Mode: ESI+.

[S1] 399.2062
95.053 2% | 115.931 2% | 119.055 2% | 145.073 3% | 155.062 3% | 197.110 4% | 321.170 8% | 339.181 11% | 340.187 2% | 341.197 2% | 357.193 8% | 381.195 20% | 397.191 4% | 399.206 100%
Neutral losses: H2O to 381.195. Retention 3.8 min.

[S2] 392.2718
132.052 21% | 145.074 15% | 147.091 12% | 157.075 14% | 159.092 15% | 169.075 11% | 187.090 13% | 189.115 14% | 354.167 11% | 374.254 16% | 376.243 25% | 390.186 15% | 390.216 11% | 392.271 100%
Fragments with one fitting formula: 159.092 C10H11N2+, 147.091 C9H11N2+. Often a marker: 159.092 (tryptophan immonium); isomers are possible. Retention 0.3 min.

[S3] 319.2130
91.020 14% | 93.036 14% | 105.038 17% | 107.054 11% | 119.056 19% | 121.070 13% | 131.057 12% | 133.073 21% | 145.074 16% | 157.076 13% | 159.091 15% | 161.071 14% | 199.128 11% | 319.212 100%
Fragments with one fitting formula: 157.076 C10H9N2+. Retention 3.9 min.

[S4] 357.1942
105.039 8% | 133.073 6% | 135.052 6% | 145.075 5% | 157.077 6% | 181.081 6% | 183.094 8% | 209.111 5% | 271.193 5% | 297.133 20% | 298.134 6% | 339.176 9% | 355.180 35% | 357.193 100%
Neutral losses: C3H2O3 to 271.193. Retention 3.3 min.

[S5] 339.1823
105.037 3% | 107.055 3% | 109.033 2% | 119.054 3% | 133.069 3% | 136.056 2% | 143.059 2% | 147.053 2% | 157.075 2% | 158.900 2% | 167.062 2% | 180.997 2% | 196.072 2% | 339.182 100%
Tentative composition C19H23N4O2+. This scan alone may not settle the call. Retention 4.1 min.

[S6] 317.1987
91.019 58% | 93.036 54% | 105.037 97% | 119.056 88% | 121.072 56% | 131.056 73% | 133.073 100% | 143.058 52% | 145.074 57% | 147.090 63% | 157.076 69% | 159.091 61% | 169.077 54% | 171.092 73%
Fragments with one fitting formula: 159.091 C10H11N2+, 157.076 C10H9N2+. Often a marker: 159.091 (tryptophan immonium); isomers are possible. Retention 2.8 min.

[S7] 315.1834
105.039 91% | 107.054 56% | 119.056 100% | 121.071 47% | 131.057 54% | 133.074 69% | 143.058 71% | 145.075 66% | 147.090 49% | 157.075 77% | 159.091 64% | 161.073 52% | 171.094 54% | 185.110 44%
No confident match or formula. Retention 3.9 min.

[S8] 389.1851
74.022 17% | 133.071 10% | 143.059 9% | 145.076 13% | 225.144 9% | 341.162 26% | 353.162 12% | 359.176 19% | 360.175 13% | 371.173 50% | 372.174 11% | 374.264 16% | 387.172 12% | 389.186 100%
Neutral losses: H2O to 371.173. Fragments with one fitting formula: 145.076 C9H9N2+. Retention 0.4 min.

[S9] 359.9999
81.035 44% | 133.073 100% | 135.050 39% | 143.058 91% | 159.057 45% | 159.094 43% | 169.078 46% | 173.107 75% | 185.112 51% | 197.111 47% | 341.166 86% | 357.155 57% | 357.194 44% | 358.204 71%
Unknown. Retention 0.5 min.

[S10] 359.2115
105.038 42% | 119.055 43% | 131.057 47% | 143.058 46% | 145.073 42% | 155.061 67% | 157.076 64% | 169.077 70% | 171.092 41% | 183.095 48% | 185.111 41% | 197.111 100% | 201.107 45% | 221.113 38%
Fragments with one fitting formula: 171.092 C11H11N2+, 157.076 C10H9N2+. Retention 3.9 min.

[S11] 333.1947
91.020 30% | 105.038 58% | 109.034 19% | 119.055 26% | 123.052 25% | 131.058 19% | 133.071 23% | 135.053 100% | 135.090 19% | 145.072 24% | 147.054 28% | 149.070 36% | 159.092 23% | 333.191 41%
Fragments with one fitting formula: 159.092 C10H11N2+. Often a marker: 159.092 (tryptophan immonium); isomers are possible. Retention 2.8 min.

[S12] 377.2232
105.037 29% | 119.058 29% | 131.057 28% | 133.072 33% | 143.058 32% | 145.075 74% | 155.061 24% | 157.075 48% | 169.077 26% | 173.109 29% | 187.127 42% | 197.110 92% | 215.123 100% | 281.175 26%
Not annotated. Retention 1.5 min.

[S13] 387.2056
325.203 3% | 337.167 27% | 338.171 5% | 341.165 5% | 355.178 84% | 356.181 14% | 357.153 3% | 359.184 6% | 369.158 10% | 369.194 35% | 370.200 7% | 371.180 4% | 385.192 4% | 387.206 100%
Neutral losses: H2O to 369.194, CH4O to 355.178. Retention 1.2 min.

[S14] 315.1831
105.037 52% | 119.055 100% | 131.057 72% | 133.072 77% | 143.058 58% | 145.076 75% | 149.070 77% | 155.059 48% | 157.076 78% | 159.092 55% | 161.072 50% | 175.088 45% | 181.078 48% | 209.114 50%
Fragments with one fitting formula: 159.092 C10H11N2+, 157.076 C10H9N2+, 145.076 C9H9N2+. Often a marker: 159.092 (tryptophan immonium); isomers are possible. Retention 0.6 min.

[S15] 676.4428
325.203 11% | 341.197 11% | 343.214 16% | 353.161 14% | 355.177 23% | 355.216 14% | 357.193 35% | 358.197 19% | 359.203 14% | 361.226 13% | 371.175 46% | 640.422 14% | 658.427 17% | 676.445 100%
Neutral losses: 2 H2O to 640.422. Retention 2.9 min.

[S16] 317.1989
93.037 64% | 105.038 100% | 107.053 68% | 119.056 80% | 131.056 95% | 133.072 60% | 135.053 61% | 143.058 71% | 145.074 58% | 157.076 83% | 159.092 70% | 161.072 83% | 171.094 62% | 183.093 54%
Fragments with one fitting formula: 159.092 C10H11N2+, 157.076 C10H9N2+. Often a marker: 159.092 (tryptophan immonium); isomers are possible. Retention 1.7 min.

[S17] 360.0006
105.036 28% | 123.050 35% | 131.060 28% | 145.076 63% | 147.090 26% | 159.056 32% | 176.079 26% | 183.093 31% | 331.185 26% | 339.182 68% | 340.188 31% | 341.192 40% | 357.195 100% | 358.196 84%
Fragments with one fitting formula: 145.076 C9H9N2+. Retention 1.7 min.

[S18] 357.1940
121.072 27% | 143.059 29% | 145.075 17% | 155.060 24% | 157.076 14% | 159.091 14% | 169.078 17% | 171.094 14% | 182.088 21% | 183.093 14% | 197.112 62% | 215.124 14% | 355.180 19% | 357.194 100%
Fragments with one fitting formula: 159.091 C10H11N2+, 157.076 C10H9N2+. Often a marker: 159.091 (tryptophan immonium); isomers are possible. Retention 3.8 min.

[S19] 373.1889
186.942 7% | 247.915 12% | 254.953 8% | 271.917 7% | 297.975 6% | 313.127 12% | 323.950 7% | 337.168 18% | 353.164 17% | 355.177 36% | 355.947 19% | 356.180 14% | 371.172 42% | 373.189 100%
Neutral losses: H2O to 355.177, 2 H2O to 337.168. Retention 0.9 min.

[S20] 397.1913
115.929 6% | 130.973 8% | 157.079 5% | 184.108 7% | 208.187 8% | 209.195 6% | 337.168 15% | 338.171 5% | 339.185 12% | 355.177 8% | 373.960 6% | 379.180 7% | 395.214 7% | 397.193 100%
Neutral losses: H2O to 379.180. Retention 3.6 min.

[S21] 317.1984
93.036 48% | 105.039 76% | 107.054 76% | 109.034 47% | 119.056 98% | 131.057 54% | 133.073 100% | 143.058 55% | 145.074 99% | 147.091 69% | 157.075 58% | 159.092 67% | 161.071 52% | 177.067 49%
Fragments with one fitting formula: 159.092 C10H11N2+, 157.075 C10H9N2+, 147.091 C9H11N2+. Often a marker: 159.092 (tryptophan immonium); isomers are possible. Retention 3.6 min.

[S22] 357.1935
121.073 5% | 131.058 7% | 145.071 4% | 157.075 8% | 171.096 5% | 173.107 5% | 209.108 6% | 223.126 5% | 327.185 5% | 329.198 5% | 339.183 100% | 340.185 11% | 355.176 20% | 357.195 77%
Tentative formulas, best first: C17H30N2O4P+ (score 0.27, explains 46%); C19H25N4O3+ (score 0.14, explains 50%). Neutral losses: H2O to 339.183. Retention 1.7 min.

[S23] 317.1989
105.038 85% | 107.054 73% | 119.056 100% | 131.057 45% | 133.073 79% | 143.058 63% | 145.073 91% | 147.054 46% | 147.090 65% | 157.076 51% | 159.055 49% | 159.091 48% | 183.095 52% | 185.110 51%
Fragments with one fitting formula: 159.091 C10H11N2+, 157.076 C10H9N2+. Often a marker: 159.091 (tryptophan immonium); isomers are possible. Retention 2.3 min.

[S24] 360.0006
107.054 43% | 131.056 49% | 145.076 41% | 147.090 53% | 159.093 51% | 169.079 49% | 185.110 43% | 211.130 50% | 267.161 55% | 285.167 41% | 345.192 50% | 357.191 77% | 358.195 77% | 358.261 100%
Fragments with one fitting formula: 145.076 C9H9N2+. Retention 3.4 min.

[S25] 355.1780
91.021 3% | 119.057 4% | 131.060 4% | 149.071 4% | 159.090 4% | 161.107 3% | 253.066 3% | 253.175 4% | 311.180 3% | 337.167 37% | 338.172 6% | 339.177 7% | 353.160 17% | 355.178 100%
Neutral losses: H2O to 337.167. Fragments with one fitting formula: 161.107 C10H13N2+, 131.060 C8H7N2+. Retention 2.8 min.

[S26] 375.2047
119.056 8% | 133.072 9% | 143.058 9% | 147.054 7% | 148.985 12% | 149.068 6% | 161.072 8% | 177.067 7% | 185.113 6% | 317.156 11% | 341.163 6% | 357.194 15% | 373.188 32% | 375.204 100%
Neutral losses: H2O to 357.194. Retention 3.5 min.

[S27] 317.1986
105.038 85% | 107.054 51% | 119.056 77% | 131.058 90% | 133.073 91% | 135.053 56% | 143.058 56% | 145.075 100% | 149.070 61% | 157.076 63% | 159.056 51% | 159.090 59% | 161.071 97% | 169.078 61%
Fragments with one fitting formula: 157.076 C10H9N2+. Retention 0.9 min.

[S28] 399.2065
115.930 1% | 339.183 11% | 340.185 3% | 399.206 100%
Tentative composition C26H27N2O2+. This scan alone may not settle the call. Retention 1.5 min.

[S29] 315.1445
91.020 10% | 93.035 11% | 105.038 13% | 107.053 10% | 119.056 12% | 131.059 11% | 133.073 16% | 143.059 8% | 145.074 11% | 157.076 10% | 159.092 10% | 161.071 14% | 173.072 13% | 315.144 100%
Fragments with one fitting formula: 159.092 C10H11N2+, 157.076 C10H9N2+. Often a marker: 159.092 (tryptophan immonium); isomers are possible. Retention 1.0 min.

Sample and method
Organism or sample type: Sarcophyton glaucum
MS platform: maXis
Extract: dichloromethane-methanol (1:1)
Method: C18 reverse phase, ESI positive, maXis
Material: soft coral tissue, dried
Latitude and longitude as deposited: 7.18 N, 134.36 E
Genotype: clade F
Study: Sarcophyton coral samples from Palau
Tags: coral
